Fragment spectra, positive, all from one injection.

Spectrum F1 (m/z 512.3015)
383.1855 : 999 <C23H27O5+ (loss of C7H15NO)>; 425.2324 : 587 <C26H33O5+ (loss of C4H9NO)>; 384.1890 : 153; 89.0601 : 135; 193.0863 : 126 <C11H13O3+>; 205.0871 : 120 <C12H13O3+>; 259.1342 : 109 <C16H19O3+>; 426.2356 : 85; 365.1749 : 80 <C23H25O4+ (loss of C7H17NO2)>; 375.4552 : 78; 230.2640 : 77; 97.0649 : 76 <C6H9O+>; 429.3476 : 73; 78.8848 : 61; 73.0461 : 53.
Best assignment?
Best ion formula, uncertain: C30H42NO6+. A better scan would help confirm this. (p = 0.76). It comes off at 5.5 min.

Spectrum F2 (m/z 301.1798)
301.1802 : 999 <C19H25O3+ (precursor)>; 259.1333 : 162 <C16H19O3+ (loss of C3H6)>; 213.1281 : 41 <C15H17O+ (loss of C4H8O2)>; 241.1216 : 40; 255.1727 : 32; 199.0755 : 30 <C13H11O2+ (loss of C6H14O)>; 231.1379 : 26 <C15H19O2+ (loss of C4H6O)>; 283.1704 : 25 <C19H23O2+ (loss of H2O)>; 177.0911 : 24 <C11H13O2+ (loss of C8H12O)>; 189.0910 : 24 <C12H13O2+ (loss of C7H12O)>; 123.0802 : 18; 227.9961 : 15; 74.9825 : 14; 105.8507 : 14; 194.9680 : 13; 114.0498 : 13; 53.8971 : 10.
What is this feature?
C19H25O3+; most likely C19H24O3 as [M+H]+. No structure assigned. (p = 0.85). It comes off at 5.6 min.
Candidates for C19H24O3 [M+H]+, with the chance of each: Sageone, CC(C)c1cc2c(c(O)c1O)C1=C(CC2)C(C)(C)CCC1=O, p=0.27; CC1CCCC2(C)C1=C(O)C(=O)c1cc(C(C)C)c(O)cc12, p=0.12; other, p=0.61

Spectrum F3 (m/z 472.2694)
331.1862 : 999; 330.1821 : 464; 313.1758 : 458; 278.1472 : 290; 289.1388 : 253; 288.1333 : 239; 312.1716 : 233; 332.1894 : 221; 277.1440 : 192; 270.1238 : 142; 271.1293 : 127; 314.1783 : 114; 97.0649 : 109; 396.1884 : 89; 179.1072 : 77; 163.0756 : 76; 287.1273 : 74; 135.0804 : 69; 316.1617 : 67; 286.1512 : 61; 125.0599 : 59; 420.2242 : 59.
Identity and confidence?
Best ion formula, uncertain: C27H38NO6+. A better scan would help confirm this. Much of the strong signal is not assigned to this ion. It comes off at 5.6 min.

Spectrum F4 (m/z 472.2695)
288.1357 : 999 <C17H20O4+•>; 330.1824 : 463 <C20H26O4+•>; 277.1437 : 367 <C16H21O4+ (loss of C11H17NO2)>; 287.1276 : 267 <C17H19O4+ (loss of C10H19NO2)>; 312.1719 : 260 <C20H24O3+•>; 289.1395 : 154; 125.0600 : 85 <C7H9O2+>; 246.0891 : 84; 269.1171 : 81 <C17H17O3+>; 97.0649 : 69 <C6H9O+>; 395.1864 : 66 <C24H27O5+ (loss of C3H11NO)>; 270.1254 : 61; 163.0759 : 57 <C10H11O2+>; 311.1630 : 55; 353.1366 : 54; 381.7327 : 50; 446.6785 : 48; 329.1725 : 47; 204.2521 : 45; 357.1110 : 42.
What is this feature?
C27H38NO6+; most likely C27H34O6 as [M+NH4]+. No structure assigned. A better scan would help confirm this. (p = 0.82). It comes off at 5.6 min.

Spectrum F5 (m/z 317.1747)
317.1750 : 999 <C19H25O4+ (precursor)>; 246.1251 : 212 <C15H18O3+•>; 109.0648 : 65 <C7H9O+>; 193.0864 : 46 <C11H13O3+ (loss of C8H12O)>; 275.1643 : 43 <C17H23O3+ (loss of C2H2O)>; 175.0759 : 35 <C11H11O2+ (loss of C8H14O2)>; 217.1225 : 33 <C14H17O2+ (loss of C5H8O2)>; 97.0646 : 24 <C6H9O+>; 233.1175 : 22 <C14H17O3+ (loss of C5H8O)>; 101.0599 : 18 <C5H9O2+>; 123.0802 : 17; 275.1308 : 16; 135.0883 : 15; 83.0494 : 15 <C5H7O+>; 115.0749 : 14 <C6H11O2+>; 247.1319 : 13; 241.9270 : 13; 275.0579 : 13; 113.0597 : 12 <C6H9O2+>; 95.0859 : 12 <C7H11+>; 81.0701 : 11 <C6H9+>.
What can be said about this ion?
C19H25O4+; most likely C19H24O4 as [M+H]+. No structure assigned. (p = 0.74). It comes off at 5.7 min.

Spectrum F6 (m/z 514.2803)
163.0754 : 999 <C10H11O2+>; 289.1438 : 920 <C17H21O4+>; 326.1505 : 322 <C20H22O4+•>; 219.1021 : 245 <C13H15O3+>; 193.0861 : 139 <C11H13O3+>; 290.1475 : 98; 71.0494 : 73 <C4H7O+>; 89.0600 : 69; 308.1406 : 67; 247.0966 : 67 <C14H15O4+>; 381.2052 : 66 <C24H29O4+ (loss of C5H11NO3)>; 327.1550 : 59; 164.0788 : 49; 123.0806 : 49; 179.1059 : 46; 97.0647 : 44 <C6H9O+>; 125.0597 : 43 <C7H9O2+>.
Annotation?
Best ion formula, uncertain: C29H40NO7+. Another ion of the same compound would help confirm this. (p = 0.50). It comes off at 5.7 min.

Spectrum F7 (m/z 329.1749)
259.1332 : 999 <C16H19O3+ (loss of C4H6O)>; 71.0496 : 614 <C4H7O+>; 241.1228 : 602 <C16H17O2+ (loss of C4H8O2)>; 260.1367 : 311; 242.1261 : 275; 217.0865 : 239 <C13H13O3+ (loss of C7H12O)>; 231.1380 : 182 <C15H19O2+ (loss of C5H6O2)>; 189.0914 : 123 <C12H13O2+ (loss of C8H12O2)>; 169.0860 : 90 <C9H13O3+ (loss of C11H12O)>; 232.1417 : 70; 109.1017 : 68 <C8H13+>; 123.0425 : 67; 81.0702 : 59 <C6H9+>; 95.0859 : 57 <C7H11+>; 215.0724 : 55; 233.0791 : 50; 83.0858 : 46 <C6H11+>; 94.9736 : 45; 243.9109 : 45; 125.0600 : 45 <C7H9O2+>; 242.8553 : 43; 173.0967 : 42 <C12H13O+ (loss of C8H12O3)>.
Identity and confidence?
C20H25O4+; most likely C20H24O4 as [M+H]+. No structure assigned. (p = 0.86). It comes off at 5.7 min.

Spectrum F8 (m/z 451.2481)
337.1436 : 999 <C21H21O4+ (loss of C7H14O)>; 352.1677 : 504 <C22H24O4+•>; 367.1184 : 314; 338.1478 : 239; 339.1557 : 170; 382.2099 : 144; 365.1743 : 126 <C23H25O4+ (loss of C5H10O)>; 353.1713 : 101; 411.1810 : 82; 323.1283 : 76 <C20H19O4+ (loss of C8H16O)>; 367.1860 : 63; 368.1213 : 62; 340.1636 : 60; 368.1962 : 59; 337.1028 : 49; 326.1461 : 43; 165.0911 : 42 <C10H13O2+>; 381.2050 : 40 <C24H29O4+ (loss of C4H6O)>.
Annotation?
Best ion formula, uncertain: C28H35O5+. Another ion of the same compound would help confirm this. (p = 0.62). It comes off at 5.7 min.

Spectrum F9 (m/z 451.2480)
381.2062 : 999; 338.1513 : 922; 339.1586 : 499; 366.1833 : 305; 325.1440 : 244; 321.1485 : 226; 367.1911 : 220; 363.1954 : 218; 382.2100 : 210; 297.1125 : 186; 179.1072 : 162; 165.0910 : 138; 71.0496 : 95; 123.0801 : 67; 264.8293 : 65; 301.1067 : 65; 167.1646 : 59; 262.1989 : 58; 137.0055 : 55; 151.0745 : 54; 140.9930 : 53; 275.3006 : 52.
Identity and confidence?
Candidate ion formulas, none certain: C28H35O5+ (81% of fragment height). Under C28H35O5+: fragments: 381.2062 C24H29O4+, 367.1911 C23H27O4+, 363.1954 C24H27O3+, 339.1586 C21H23O4+, 325.1440 C20H21O4+, 321.1485 C21H21O3+, 301.1067 C17H17O5+, 297.1125 C18H17O4+, 179.1072 C11H15O2+, 165.0910 C10H13O2+, 71.0496 C4H7O+. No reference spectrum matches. It comes off at 5.7 min.

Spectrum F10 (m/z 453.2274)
337.1438 : 999 <C21H21O4+ (loss of C6H12O2)>; 352.1673 : 485 <C22H24O4+•>; 338.1477 : 422; 367.1180 : 296 <C21H19O6+ (loss of C6H14)>; 353.1708 : 186; 368.1215 : 114; 411.1808 : 83 <C24H27O6+ (loss of C3H6)>; 453.2271 : 82 <C27H33O6+ (precursor)>; 365.1754 : 81 <C23H25O4+ (loss of C4H8O2)>; 339.1540 : 57; 323.1284 : 40 <C20H19O4+ (loss of C7H14O2)>.
What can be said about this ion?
C27H33O6+; most likely C27H32O6 as [M+H]+. No structure assigned. (p = 0.89). It comes off at 5.7 min.

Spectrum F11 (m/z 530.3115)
287.1280 : 999 <C17H19O4+>; 259.1331 : 590 <C16H19O3+>; 319.1546 : 419 <C18H23O5+>; 241.1227 : 131 <C16H17O2+>; 288.1314 : 97; 217.0862 : 78 <C13H13O3+>; 231.1384 : 74 <C15H19O2+>; 260.1365 : 54; 89.0598 : 49; 269.1176 : 47 <C17H17O3+>; 320.1585 : 46; 209.0815 : 45 <C11H13O4+>.
Best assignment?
C30H44NO7+; most likely C30H40O7 as [M+NH4]+. No structure assigned. (p = 0.78). It comes off at 5.8 min.

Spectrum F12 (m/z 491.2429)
257.0812 : 999 <C15H13O4+>; 177.0914 : 192 <C11H13O2+>; 299.1281 : 102 <C18H19O4+ (loss of C12H16O2)>; 258.0847 : 97.
Annotation?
C30H35O6+; most likely C30H34O6 as [M+H]+. No structure assigned. (p = 0.76). It comes off at 5.8 min.

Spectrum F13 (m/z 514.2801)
193.0865 : 999 <C11H13O3+>; 263.1283 : 391 <C15H19O4+>; 191.0708 : 210 <C11H11O3+>; 233.1175 : 198 <C14H17O3+>; 247.0970 : 168 <C14H15O4+>; 219.1016 : 107 <C13H15O3+>; 194.0907 : 83; 235.0968 : 74 <C13H15O4+>; 261.1482 : 66 <C16H21O3+>; 261.1131 : 57 <C15H17O4+>; 399.2173 : 54 <C24H31O5+ (loss of C5H9NO2)>; 175.0754 : 51 <C11H11O2+>; 271.1348 : 50; 207.1022 : 40 <C12H15O3+>.
Identity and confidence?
Best ion formula, uncertain: C29H40NO7+. Another ion of the same compound would help confirm this. (p = 0.55). It comes off at 5.8 min.

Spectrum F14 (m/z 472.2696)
289.1438 : 999 <C17H21O4+ (loss of C10H17NO2)>; 243.1378 : 299 <C16H19O2+>; 261.1487 : 252 <C16H21O3+>; 312.1722 : 241 <C20H24O3+•>; 165.0908 : 238 <C10H13O2+>; 271.1333 : 223 <C17H19O3+>; 215.1441 : 195 <C15H19O+>; 219.1017 : 167 <C13H15O3+>; 151.0759 : 151 <C9H11O2+>; 247.0965 : 137 <C14H15O4+>; 290.1469 : 120; 201.0916 : 113 <C13H13O2+>; 123.0807 : 94; 153.0910 : 91 <C9H13O2+>; 173.0967 : 90 <C12H13O+>; 247.1332 : 89 <C15H19O3+>; 109.0651 : 81 <C7H9O+>; 121.0650 : 69 <C8H9O+>; 203.1072 : 66 <C13H15O2+>; 107.0858 : 60 <C8H11+>; 229.0852 : 52; 205.0869 : 48 <C12H13O3+>.
Which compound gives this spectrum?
C27H38NO6+; most likely C27H34O6 as [M+NH4]+. No structure assigned. (p = 0.87). It comes off at 5.8 min.

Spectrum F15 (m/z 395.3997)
84.0810 : 999 <C5H10N+>; 123.1171 : 601 <C9H15+>; 58.0656 : 547 <C3H8N+>; 395.4006 : 203 <C25H51N2O+ (precursor)>; 322.3102 : 189 <C21H40NO+ (loss of C4H11N)>; 378.3741 : 81 <C25H48NO+ (loss of NH3)>; 256.2628 : 80; 85.0843 : 49.
Identity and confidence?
Likely N-(2,2,6,6-tetramethylpiperidin-4-yl)hexadecanamide, CCCCCCCCCCCCCCCC(=O)NC1CC(C)(C)NC(C)(C)C1 or a close isomer (C25H50N2O, [M+H]+). Likely class: Fatty Acyls. (p = 0.71). It comes off at 5.8 min.
Candidates for C25H50N2O [M+H]+, with the chance of each: N-(2,2,6,6-tetramethylpiperidin-4-yl)hexadecanamide, CCCCCCCCCCCCCCCC(=O)NC1CC(C)(C)NC(C)(C)C1, p=0.71; other, p=0.29

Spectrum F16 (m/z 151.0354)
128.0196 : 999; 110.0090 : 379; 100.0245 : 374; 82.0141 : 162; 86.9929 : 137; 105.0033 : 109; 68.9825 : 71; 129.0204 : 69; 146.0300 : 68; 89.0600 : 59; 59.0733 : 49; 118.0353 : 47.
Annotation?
Reads as magnesium adduct ion (MgC5H7N2O2+). (p = 0.79). It comes off at 5.8 min.

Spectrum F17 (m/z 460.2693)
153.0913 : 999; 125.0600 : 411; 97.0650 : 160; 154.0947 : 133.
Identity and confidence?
Candidate ion formulas, none certain: C26H38NO6+ (82% of fragment height). Under C26H38NO6+: main product ions: 153.0913 C9H13O2+, 125.0600 C7H9O2+, 97.0650 C6H9O+. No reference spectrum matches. It comes off at 5.9 min.

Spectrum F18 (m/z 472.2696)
289.1437 : 999 <C17H21O4+ (loss of C10H17NO2)>; 243.1381 : 338 <C16H19O2+>; 165.0911 : 282 <C10H13O2+>; 271.1335 : 262 <C17H19O3+>; 261.1490 : 234 <C16H21O3+>; 247.0969 : 193 <C14H15O4+>; 215.1433 : 186 <C15H19O+>; 151.0756 : 176 <C9H11O2+>; 219.1017 : 164 <C13H15O3+>; 290.1478 : 125; 201.0910 : 119 <C13H13O2+>; 247.1339 : 108 <C15H19O3+>; 123.0809 : 106; 173.0962 : 97 <C12H13O+>; 153.0914 : 95 <C9H13O2+>; 109.0651 : 74 <C7H9O+>; 229.0859 : 72 <C14H13O3+>; 201.1276 : 63 <C14H17O+>; 121.0648 : 59 <C8H9O+>; 193.0870 : 56 <C11H13O3+>; 229.1228 : 55 <C15H17O2+>; 219.1387 : 53 <C14H19O2+>.
What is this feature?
C27H38NO6+; most likely C27H34O6 as [M+NH4]+. No structure assigned. (p = 0.88). It comes off at 5.9 min.

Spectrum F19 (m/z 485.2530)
319.1541 : 999 <C18H23O5+ (loss of C10H14O2)>; 341.1750 : 326 <C21H25O4+ (loss of C7H12O3)>; 259.1340 : 210 <C16H19O3+>; 73.0651 : 174 <C4H9O+>; 325.1436 : 141 <C20H21O4+ (loss of C8H16O3)>; 320.1594 : 122; 383.1849 : 119 <C23H27O5+ (loss of C5H10O2)>; 341.1390 : 118 <C20H21O5+ (loss of C8H16O2)>; 97.0649 : 118 <C6H9O+>; 425.1605 : 106; 59.0495 : 104 <C3H7O+>; 123.0802 : 100; 327.1233 : 86 <C19H19O5+ (loss of C9H18O2)>; 245.0809 : 82 <C14H13O4+>; 285.1110 : 81; 318.1451 : 77; 161.0810 : 70 <C7H13O4+>; 276.1014 : 70; 299.1281 : 67 <C18H19O4+ (loss of C10H18O3)>; 107.9667 : 67; 277.1058 : 66; 261.1490 : 65 <C16H21O3+>.
What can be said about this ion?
Best ion formula, uncertain: C28H37O7+. A better scan would help confirm this. (p = 0.73). It comes off at 5.9 min.

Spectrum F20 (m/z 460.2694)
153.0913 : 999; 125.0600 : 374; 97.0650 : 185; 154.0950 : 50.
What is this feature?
Candidate ion formulas, none certain: C26H38NO6+ (91% of fragment height). Under C26H38NO6+: fragment formulas: 153.0913 C9H13O2+, 125.0600 C7H9O2+, 97.0650 C6H9O+. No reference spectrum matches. It comes off at 6.0 min.

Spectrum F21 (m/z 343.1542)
163.0756 : 999 <C10H11O2+ (loss of C10H12O3)>; 105.0337 : 769 <C7H5O+>; 164.0790 : 194; 106.0370 : 89.
Which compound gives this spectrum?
[M+H]+ of C20H22O5; best candidate, uncertain: Di(propylene glycol) dibenzoate, CC(COCC(C)OC(=O)c1ccccc1)OC(=O)c1ccccc1. (p = 0.61). It comes off at 6.0 min.
Candidates for C20H22O5 [M+H]+, with the chance of each: Di(propylene glycol) dibenzoate, CC(COCC(C)OC(=O)c1ccccc1)OC(=O)c1ccccc1, p=0.61; 2-(2-benzoyloxypropoxy)propyl benzoate, CC(COC(=O)c1ccccc1)OCC(C)OC(=O)c1ccccc1, p=0.11; 3-(3-benzoyloxypropoxy)propyl benzoate, O=C(OCCCOCCCOC(=O)c1ccccc1)c1ccccc1, p=0.10; 2-(1-benzoyloxypropan-2-yloxy)propyl benzoate, CC(COC(=O)c1ccccc1)OC(C)COC(=O)c1ccccc1, p=0.09; other, p=0.09

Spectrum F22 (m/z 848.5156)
105.0701 : 999 <C8H9+>; 89.0598 : 889; 147.0808 : 502 <C10H11O+>; 133.0862 : 400; 225.1272 : 237 <C16H17O+>; 121.0652 : 172 <C8H9O+>; 87.0441 : 160 <C4H7O2+>; 149.0965 : 124 <C10H13O+>; 131.0857 : 116 <C10H11+>; 59.0496 : 72 <C3H7O+>; 249.1287 : 55 <C18H17O+>; 106.0733 : 51; 223.1121 : 46 <C16H15O+>; 117.0908 : 45 <C6H13O2+>.
Which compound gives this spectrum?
C46H74NO13+; most likely C46H70O13 as [M+NH4]+. No structure assigned. (p = 0.71). It comes off at 6.0 min.
Candidates for C46H70O13 [M+NH4]+, with the chance of each: CC(OCCOCCOCCOCCOCCOCCOCCOCCOCCOCCOCCOCCOc1ccc(C(C)c2ccccc2)cc1)c1ccccc1 (in silico), p=0.11; other, p=0.89

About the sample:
Sample origin: Homo sapiens
Acquired on: Q Exactive
Treatment: peroxymonosulfate bleaching
Method: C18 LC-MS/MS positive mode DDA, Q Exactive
Material: tooth crown (enamel and dentin)
Study: phase 3 300 human teeth samples
